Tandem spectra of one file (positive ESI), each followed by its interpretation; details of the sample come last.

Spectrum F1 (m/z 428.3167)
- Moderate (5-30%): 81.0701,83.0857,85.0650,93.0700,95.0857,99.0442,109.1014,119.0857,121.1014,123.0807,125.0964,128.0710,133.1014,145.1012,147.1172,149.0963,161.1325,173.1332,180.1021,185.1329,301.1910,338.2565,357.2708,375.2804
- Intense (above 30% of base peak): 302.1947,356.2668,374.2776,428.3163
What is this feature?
Best ion formula, uncertain: C27H42NO3+. Another ion of the same compound would help confirm this. tR 3.6 min.

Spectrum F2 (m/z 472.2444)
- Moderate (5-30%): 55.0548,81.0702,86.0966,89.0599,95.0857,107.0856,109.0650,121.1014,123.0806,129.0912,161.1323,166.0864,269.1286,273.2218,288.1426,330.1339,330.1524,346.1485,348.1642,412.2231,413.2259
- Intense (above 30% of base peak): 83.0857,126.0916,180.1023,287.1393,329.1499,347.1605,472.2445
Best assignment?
Losses from the precursor: C2H4O2 to 412.2231. Best ion formula, uncertain: C25H34N3O6+. tR 3.6 min.

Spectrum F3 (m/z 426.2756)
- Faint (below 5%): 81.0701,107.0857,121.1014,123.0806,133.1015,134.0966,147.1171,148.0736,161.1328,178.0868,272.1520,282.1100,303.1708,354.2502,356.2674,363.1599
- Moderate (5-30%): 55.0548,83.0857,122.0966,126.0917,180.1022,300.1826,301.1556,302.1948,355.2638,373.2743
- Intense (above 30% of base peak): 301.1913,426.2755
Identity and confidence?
By mass alone: 126.0917 C7H12NO+, 122.0966 C8H12N+, 83.0857 C6H11+, 55.0548 C4H7+. Formula candidates: C25H36N3O3+ 0.50. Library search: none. tR 3.6 min.

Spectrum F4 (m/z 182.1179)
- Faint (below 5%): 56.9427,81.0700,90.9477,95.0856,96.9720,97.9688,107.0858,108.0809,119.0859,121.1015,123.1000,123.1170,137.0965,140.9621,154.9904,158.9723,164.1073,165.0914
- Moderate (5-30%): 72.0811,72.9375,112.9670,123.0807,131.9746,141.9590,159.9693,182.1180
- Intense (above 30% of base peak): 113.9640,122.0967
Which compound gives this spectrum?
Losses from the precursor: C2H4O2 to 122.0967. Likely formula C10H15NO2 ([M+H]+, ion C10H16NO2+). Some main peaks are unassigned, so the spectrum may be mixed. tR 3.7 min.

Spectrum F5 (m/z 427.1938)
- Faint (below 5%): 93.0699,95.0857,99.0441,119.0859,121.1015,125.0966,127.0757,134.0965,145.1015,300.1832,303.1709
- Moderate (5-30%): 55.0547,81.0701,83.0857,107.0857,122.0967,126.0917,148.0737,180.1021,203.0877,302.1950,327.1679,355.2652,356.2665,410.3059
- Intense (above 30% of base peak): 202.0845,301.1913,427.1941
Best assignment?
Best ion formula, uncertain: C19H32NaO9+. A better scan would help confirm this. tR 3.7 min.

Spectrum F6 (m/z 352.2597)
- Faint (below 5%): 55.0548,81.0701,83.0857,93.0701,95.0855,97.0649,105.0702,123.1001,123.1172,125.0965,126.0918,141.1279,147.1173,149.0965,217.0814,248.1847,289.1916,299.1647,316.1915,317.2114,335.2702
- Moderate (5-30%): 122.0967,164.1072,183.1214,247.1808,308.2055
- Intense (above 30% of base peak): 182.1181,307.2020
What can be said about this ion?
Losses from the precursor: C2H7N to 307.2020. Best ion formula, uncertain: C19H34N3O3+. tR 3.7 min.

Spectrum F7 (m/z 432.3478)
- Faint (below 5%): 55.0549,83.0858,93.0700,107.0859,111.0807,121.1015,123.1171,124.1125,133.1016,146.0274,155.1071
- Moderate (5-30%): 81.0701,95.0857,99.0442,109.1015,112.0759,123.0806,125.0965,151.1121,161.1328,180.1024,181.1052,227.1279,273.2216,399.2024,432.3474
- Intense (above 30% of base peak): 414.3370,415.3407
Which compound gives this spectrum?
Losses from the precursor: H2O to 414.3370. Assigned ions: 414.3370 C27H44NO2+, 180.1024 C10H14NO2+, 125.0965 C8H13O+, 123.0806 C8H11O+, 112.0759 C6H10NO+, 81.0701 C6H9+. Likely formula C27H45NO3 ([M+H]+, ion C27H46NO3+). tR 3.7 min.
Structure candidates for C27H45NO3 [M+H]+, most likely first: CC1CNC2C(C)C3C(CC4C5CCC6CC(O)CCC6(C)C5CCC43C)OC2(O)C1 7%; Peimine, CC1CCC2N(C1)CC1C3CC4C(CC(O)C5CC(O)CCC54C)C3CCC1C2(C)O 4%; CC1CNC2(CC1O)OC1CC3C4CCC5CC(O)CCC5(C)C4CCC3(C)C1C2C 3%; none of these 86%

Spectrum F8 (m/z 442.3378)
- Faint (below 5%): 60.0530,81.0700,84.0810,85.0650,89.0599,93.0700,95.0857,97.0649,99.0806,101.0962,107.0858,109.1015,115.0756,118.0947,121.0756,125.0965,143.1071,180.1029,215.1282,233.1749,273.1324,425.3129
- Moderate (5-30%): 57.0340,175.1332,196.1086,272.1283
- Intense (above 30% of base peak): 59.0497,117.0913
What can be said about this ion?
[M+NH4]+ of C21H44O8, probably PPG (7), CC(O)COC(C)COC(C)COC(C)COC(C)COC(C)COC(C)CO. tR 3.7 min.
Structure candidates for C21H44O8 [M+NH4]+, most likely first: PPG (7), CC(O)COC(C)COC(C)COC(C)COC(C)COC(C)COC(C)CO 83%; CC(O)COCC(C)OCC(C)OCC(C)OCC(C)OCC(C)OCC(C)O 3%; none of these 14%

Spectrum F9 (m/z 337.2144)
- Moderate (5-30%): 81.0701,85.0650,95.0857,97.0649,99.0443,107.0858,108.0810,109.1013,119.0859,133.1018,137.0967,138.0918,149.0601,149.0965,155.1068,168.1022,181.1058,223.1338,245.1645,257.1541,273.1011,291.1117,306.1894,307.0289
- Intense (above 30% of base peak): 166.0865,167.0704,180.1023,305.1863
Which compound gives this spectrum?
By mass alone: 166.0865 C9H12NO2+, 149.0965 C10H13O+, 138.0918 C8H12NO+, 108.0810 C7H10N+, 95.0857 C7H11+. No confident formula. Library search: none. tR 3.7 min.

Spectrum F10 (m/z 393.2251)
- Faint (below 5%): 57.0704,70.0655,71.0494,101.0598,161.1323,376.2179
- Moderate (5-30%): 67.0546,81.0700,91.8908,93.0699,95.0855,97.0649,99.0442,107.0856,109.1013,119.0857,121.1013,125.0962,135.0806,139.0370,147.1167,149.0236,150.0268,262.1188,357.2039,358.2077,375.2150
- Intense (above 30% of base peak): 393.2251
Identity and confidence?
Losses from the precursor: H2O to 375.2150, 2 H2O to 357.2039. By mass alone: 125.0962 C8H13O+, 109.1013 C8H13+, 107.0856 C8H11+, 95.0855 C7H11+, 81.0700 C6H9+. No confident formula. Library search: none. tR 3.7 min.

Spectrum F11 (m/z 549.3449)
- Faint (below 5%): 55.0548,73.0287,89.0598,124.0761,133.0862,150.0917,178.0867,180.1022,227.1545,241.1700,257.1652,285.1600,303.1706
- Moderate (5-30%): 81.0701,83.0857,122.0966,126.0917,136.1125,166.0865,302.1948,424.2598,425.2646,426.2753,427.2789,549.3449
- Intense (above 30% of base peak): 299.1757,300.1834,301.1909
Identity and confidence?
Likely formula C32H44N4O4 ([M+H]+, ion C32H45N4O4+). A better scan would help confirm this. tR 3.7 min.

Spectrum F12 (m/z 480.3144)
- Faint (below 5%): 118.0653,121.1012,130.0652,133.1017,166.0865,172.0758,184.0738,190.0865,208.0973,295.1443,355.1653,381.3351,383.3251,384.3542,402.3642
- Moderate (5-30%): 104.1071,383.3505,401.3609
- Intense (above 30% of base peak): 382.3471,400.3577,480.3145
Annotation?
Losses from the precursor: SO3 to 400.3577. Main product ions: 400.3577 C27H46NO+, 382.3471 C27H44N+, 104.1071 C5H14NO+. Likely formula C27H45NO4S ([M+H]+, ion C27H46NO4S+). tR 3.7 min.

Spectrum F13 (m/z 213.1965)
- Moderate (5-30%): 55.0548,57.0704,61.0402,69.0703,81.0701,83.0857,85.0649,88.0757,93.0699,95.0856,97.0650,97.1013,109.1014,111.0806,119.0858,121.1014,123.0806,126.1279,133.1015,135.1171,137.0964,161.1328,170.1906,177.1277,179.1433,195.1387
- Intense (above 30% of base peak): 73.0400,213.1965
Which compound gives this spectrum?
Assigned ions: 97.1013 C7H13+, 95.0856 C7H11+, 73.0400 C2H5N2O+. Likely formula C12H24N2O ([M+H]+, ion C12H25N2O+). tR 3.7 min.
Structure candidates for C12H24N2O [M+H]+, most likely first: C=CCCCCCCCCCNC(N)=O (in silico) 20%; none of these 80%

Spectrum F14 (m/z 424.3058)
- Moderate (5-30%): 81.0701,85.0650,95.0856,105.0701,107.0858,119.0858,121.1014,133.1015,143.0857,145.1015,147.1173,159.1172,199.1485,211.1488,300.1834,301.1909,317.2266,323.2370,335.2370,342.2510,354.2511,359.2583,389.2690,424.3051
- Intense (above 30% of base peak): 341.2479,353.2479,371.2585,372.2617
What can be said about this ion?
Losses from the precursor: H2O + NH3 to 389.2690. Tentatively 3-Dehydrocholic acid, CC(CCC(=O)O)C1CCC2C3C(O)CC4CC(=O)CCC4(C)C3CC(O)C12C or a related isomer (C24H38O5, [M+NH4]+). Likely class: Steroids and steroid derivatives. tR 3.7 min.

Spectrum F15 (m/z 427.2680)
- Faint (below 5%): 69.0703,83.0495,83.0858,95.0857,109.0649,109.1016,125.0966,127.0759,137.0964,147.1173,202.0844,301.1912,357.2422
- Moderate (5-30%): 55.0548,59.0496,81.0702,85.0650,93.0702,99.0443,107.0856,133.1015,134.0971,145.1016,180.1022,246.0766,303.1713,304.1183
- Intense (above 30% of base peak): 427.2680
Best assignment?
Best ion formula, uncertain: C21H40NaO7+. Another ion of the same compound would help confirm this. tR 3.7 min.

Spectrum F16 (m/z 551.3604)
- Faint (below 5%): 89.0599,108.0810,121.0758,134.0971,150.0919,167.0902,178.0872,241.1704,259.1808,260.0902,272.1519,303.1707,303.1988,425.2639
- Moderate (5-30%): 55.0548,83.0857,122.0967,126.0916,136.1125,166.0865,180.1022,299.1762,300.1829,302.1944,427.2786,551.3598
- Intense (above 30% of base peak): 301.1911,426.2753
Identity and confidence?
Fragments: 426.2753 C25H36N3O3+, 301.1911 C18H25N2O2+, 126.0916 C7H12NO+, 83.0857 C6H11+. Best ion formula, uncertain: C32H47N4O4+. tR 3.8 min.

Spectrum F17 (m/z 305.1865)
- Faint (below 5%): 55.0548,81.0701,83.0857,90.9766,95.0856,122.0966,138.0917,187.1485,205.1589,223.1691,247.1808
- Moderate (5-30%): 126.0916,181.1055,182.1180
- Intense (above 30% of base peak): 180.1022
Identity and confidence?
By mass alone: 126.0916 C7H12NO+. Formula candidates: C17H25N2O3+ 0.87. If right, neutral C17H24N2O3, [M+H]+. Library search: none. tR 3.8 min.

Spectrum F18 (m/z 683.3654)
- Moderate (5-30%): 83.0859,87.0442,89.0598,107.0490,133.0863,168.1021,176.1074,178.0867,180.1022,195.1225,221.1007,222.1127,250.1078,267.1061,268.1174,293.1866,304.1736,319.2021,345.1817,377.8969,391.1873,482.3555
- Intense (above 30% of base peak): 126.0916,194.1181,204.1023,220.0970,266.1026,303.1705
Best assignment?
By mass alone: 168.1021 C9H14NO2+, 133.0863 C6H13O3+, 126.0916 C7H12NO+, 89.0598 C4H9O2+, 83.0859 C6H11+. Often a marker: 89.0598 (polyethylene glycol unit); isomers are possible. Formula candidates: C36H51N4O9+ 0.13. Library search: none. tR 3.8 min.

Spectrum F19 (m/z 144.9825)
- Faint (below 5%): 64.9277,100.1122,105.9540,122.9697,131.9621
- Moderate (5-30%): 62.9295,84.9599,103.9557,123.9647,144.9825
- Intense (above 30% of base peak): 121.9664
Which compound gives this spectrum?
Reads as inorganic or metal-containing ion. tR 3.8 min.

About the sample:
Organism or sample type: Homo sapiens
Acquired on: Q Exactive
Study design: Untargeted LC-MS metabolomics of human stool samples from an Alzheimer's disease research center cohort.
Material: stool
Project: U19 Stanford ADRC Samples
